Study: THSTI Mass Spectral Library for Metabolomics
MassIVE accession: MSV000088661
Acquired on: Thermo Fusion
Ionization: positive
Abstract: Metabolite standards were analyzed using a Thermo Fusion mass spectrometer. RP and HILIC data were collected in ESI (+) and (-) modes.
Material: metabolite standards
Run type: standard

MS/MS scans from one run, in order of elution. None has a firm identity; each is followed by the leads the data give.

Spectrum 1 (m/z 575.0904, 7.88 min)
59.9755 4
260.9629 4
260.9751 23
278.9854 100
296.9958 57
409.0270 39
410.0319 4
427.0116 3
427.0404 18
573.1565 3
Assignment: Unknown.

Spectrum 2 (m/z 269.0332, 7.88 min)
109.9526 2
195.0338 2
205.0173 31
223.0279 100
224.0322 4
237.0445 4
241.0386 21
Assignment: Precursor loses CO to 241.0386, CH2O2 to 223.0279, CH2O2 + H2O to 205.0173. Ranked ion formulas (unconfirmed): C11H10ClN2O4+, score 0.27; C8H13O8S+, score 0.20.

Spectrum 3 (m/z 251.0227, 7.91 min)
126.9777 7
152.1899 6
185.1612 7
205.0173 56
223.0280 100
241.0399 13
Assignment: Likely metal adduct ion. Estimated probability 0.85.
